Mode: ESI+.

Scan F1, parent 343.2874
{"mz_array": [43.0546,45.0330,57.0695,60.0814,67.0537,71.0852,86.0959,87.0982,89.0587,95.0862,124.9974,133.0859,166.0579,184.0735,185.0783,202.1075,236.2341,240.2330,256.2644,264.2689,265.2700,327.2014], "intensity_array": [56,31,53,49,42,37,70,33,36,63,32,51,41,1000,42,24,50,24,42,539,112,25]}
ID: By mass alone: 95.0862 C7H11+, 86.0959 C5H12N+, 57.0695 C4H9+, 43.0546 C3H7+. No formula scored well. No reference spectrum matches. Retention 5.5 min.

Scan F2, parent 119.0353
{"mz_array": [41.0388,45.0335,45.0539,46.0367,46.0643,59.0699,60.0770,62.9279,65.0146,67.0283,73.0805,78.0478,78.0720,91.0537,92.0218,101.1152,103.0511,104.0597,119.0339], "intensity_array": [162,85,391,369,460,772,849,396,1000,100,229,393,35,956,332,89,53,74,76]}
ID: Tentative composition C5H3N4+. This spectrum alone may not be enough to confirm it. Some main peaks are unassigned, so the spectrum may be mixed. Retention 4.4 min.

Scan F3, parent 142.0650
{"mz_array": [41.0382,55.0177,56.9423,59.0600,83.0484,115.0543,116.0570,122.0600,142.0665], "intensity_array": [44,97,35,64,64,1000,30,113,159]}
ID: Tentative composition C10H8N+. (p = 0.70). Retention 5.7 min.
Peak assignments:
- 115.0543 C9H7+ loss of HCN
- 142.0665 precursor

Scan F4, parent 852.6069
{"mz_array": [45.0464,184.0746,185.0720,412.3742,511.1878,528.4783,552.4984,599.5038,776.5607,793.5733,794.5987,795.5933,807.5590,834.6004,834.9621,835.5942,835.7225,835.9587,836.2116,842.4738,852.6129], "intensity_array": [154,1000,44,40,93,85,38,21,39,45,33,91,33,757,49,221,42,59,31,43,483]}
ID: Probably PC 40:5;O, C48H86NO9P, as [M+H]+. (p = 0.73). Retention 4.3 min.
Peak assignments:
- 184.0746 C12H10NO+
- 528.4783 C35H62NO2+
- 793.5733 C46H82O8P+ loss of C2H5NO
- 795.5933 C46H84O8P+ loss of C2H3NO
- 834.6004 C48H85NO8P+ loss of H2O
- 852.6129 precursor

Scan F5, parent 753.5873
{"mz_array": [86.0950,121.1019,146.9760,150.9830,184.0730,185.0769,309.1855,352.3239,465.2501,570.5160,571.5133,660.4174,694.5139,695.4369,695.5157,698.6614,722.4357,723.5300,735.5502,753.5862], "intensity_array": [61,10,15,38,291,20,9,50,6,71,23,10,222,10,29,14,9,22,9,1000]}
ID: Tentative composition C41H83N2NaO6P+. Likely class: Sphingolipids. (p = 0.81). Retention 5.4 min.
Peak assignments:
- 571.5133 C35H68N2NaO2+ loss of C6H15O4P
- 694.5139 C38H74NNaO6P+ loss of C3H9N
- 753.5862 precursor

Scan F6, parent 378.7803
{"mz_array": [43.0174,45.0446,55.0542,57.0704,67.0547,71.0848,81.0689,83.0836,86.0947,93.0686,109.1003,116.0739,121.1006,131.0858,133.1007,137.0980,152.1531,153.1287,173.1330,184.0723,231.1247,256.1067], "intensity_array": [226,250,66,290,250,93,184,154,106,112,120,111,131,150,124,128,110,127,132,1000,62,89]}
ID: By mass alone: 173.1330 C13H17+, 133.1007 C10H13+, 131.0858 C10H11+, 121.1006 C9H13+, 71.0848 C5H11+, 67.0547 C5H7+, 57.0704 C4H9+, 55.0542 C4H7+, 43.0174 C2H3O+. No formula scored well. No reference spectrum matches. Retention 4.5 min.

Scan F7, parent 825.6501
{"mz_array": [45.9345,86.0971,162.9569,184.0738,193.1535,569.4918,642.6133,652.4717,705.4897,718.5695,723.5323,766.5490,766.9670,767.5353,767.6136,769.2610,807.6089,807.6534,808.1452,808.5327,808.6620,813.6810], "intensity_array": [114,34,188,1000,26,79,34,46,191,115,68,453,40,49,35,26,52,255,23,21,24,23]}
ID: Tentative composition C47H90N2O7P+. Retention 5.4 min.

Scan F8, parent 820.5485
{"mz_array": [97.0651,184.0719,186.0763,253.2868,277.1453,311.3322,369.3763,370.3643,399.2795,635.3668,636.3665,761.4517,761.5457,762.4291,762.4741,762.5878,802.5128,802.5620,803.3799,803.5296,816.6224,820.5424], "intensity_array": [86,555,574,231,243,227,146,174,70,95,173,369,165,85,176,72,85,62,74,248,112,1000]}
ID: Probably PC 38:7;O, C46H78NO9P, as [M+H]+. (p = 0.74). Retention 4.5 min.
Peak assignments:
- 97.0651 C6H9O+
- 184.0719 C5H15NO4P+
- 186.0763 C8H12NO4+
- 253.2868 C18H37+
- 311.3322 C21H43O+
- 635.3668 C35H56O8P+ loss of C11H23NO
- 636.3665 C34H55NO8P+ loss of C12H24O
- 761.5457 C45H78O7P+ loss of CHNO2
- 762.4741 C42H69NO9P+ loss of C4H10
- 802.5128 C46H75O9P+•
- 820.5424 precursor

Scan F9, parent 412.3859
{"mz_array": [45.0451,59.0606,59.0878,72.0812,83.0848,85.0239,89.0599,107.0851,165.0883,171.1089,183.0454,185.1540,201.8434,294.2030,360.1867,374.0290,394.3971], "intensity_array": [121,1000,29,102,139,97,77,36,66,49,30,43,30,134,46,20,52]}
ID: By mass alone: 89.0599 C4H9O2+, 83.0848 C6H11+, 72.0812 C4H10N+, 59.0606 C2H7N2+. No formula scored well. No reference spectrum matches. Retention 4.9 min.

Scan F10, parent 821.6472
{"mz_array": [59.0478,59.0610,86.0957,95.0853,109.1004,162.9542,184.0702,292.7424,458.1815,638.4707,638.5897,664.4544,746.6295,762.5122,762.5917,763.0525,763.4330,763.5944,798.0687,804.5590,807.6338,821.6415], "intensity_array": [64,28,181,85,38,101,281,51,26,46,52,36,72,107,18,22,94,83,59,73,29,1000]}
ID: By mass alone: 95.0853 C7H11+, 86.0957 C5H12N+, 59.0610 C2H7N2+. Possible markers: 86.0957 (leucine or isoleucine immonium). No formula scored well. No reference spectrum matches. Retention 5.4 min.

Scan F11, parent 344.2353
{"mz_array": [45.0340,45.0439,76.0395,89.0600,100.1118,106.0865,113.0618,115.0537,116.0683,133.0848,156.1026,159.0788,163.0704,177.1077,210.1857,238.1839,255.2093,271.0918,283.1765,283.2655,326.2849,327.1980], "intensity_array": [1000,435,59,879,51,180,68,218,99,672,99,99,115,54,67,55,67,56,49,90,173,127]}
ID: By mass alone: 156.1026 C8H14NO2+, 115.0537 C9H7+, 106.0865 C4H12NO2+, 100.1118 C6H14N+, 89.0600 C4H9O2+, 76.0395 C2H6NO2+, 45.0340 C2H5O+. Possible markers: 89.0600 (polyethylene glycol unit). No formula scored well. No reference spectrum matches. Retention 5.1 min.

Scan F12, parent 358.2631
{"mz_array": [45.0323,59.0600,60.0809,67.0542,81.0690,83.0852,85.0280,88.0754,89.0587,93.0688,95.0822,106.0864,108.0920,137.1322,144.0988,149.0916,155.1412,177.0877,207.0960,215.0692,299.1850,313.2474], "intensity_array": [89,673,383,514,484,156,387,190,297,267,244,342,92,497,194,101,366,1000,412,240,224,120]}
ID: By mass alone: 149.0916 C5H13N2O3+, 137.1322 C10H17+, 106.0864 C4H12NO2+, 89.0587 C4H9O2+, 88.0754 C4H10NO+, 85.0280 C4H5O2+, 83.0852 C6H11+, 67.0542 C5H7+, 60.0809 C3H10N+, 59.0600 C2H7N2+, 45.0323 C2H5O+. Possible markers: 89.0587 (polyethylene glycol unit), 85.0280 (the acylcarnitine marker). No formula scored well. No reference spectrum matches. Retention 4.4 min.

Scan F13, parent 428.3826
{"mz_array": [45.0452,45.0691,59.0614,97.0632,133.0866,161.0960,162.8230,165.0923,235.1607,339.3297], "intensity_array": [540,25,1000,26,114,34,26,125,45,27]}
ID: By mass alone: 59.0614 C2H7N2+. Tentative formulas, best first: C24H50N3O3+ (score 0.11, explains 66%). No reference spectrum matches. Retention 4.7 min.

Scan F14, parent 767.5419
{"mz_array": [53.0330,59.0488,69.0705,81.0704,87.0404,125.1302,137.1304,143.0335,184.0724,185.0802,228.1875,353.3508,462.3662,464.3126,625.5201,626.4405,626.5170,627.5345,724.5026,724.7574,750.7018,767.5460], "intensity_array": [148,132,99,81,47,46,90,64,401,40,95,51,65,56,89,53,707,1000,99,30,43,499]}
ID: By mass alone: 81.0704 C6H9+, 69.0705 C5H9+, 59.0488 C3H7O+. No formula scored well. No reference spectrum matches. Retention 4.3 min.

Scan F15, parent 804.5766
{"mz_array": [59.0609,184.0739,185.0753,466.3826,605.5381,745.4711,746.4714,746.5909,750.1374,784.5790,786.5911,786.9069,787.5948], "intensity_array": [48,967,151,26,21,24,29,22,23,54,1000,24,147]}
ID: Tentative composition C43H83NO10P+. Retention 4.3 min.

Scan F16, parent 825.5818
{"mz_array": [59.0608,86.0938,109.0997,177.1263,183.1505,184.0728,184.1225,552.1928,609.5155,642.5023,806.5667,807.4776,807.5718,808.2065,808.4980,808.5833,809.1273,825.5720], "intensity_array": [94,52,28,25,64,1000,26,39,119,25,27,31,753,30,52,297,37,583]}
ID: Neutral losses: H2O to 807.5718. By mass alone: 59.0608 C2H7N2+. No formula scored well. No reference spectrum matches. Retention 4.4 min.

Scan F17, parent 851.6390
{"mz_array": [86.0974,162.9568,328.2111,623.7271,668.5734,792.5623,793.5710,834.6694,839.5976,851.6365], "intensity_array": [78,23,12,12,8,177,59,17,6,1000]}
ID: Neutral losses: C3H9N to 792.5623. By mass alone: 86.0974 C5H12N+. Possible markers: 86.0974 (leucine or isoleucine immonium). No formula scored well. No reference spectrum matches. Retention 5.3 min.

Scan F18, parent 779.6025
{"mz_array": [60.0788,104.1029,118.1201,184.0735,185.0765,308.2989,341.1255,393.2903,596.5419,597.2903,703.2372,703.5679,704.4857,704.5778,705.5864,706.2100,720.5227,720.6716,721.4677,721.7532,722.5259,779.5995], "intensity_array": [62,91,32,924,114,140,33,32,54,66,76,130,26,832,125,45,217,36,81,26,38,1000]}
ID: Tentative composition C43H85N2NaO6P+. This scan alone may not settle the call. Retention 5.4 min.

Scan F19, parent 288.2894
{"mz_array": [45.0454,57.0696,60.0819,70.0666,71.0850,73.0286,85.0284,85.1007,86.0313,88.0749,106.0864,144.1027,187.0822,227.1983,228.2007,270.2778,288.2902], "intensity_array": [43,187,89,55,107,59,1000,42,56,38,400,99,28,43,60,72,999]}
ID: Ion formula C17H38NO2+; adduct and structure open. Retention 4.4 min.

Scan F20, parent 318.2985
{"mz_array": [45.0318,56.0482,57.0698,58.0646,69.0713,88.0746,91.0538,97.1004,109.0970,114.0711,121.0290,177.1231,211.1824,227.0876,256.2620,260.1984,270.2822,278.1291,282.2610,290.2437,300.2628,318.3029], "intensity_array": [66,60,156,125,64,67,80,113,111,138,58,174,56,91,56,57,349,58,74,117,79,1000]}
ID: By mass alone: 97.1004 C7H13+, 91.0538 C7H7+, 88.0746 C4H10NO+, 58.0646 C3H8N+, 57.0698 C4H9+, 56.0482 C3H6N+. Possible markers: 91.0538 (benzyl or tropylium). No formula scored well. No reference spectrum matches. Retention 4.8 min.

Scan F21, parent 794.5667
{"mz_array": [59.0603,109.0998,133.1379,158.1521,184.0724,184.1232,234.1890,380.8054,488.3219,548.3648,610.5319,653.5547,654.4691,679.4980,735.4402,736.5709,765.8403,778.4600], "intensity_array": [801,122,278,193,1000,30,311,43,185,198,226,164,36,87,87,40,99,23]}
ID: Tentative composition C45H81NO8P+. Retention 4.5 min.

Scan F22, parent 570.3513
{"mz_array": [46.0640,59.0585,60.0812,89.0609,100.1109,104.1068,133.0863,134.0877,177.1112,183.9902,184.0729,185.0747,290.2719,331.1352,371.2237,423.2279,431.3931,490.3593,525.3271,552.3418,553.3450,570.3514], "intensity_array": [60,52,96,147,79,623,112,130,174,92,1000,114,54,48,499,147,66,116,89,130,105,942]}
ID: Neutral losses: H2O to 552.3418. By mass alone: 133.0863 C6H13O3+, 104.1068 C5H14NO+, 100.1109 C6H14N+, 60.0812 C3H10N+, 46.0640 C2H8N+. Possible markers: 104.1068 (choline). No formula scored well. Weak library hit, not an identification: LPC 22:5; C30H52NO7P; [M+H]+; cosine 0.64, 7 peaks. Retention 4.4 min.

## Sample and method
Sample origin: Homo sapiens
MS platform: 6545 Q-TOF LC/MS
Dose: 2 uL injection
Data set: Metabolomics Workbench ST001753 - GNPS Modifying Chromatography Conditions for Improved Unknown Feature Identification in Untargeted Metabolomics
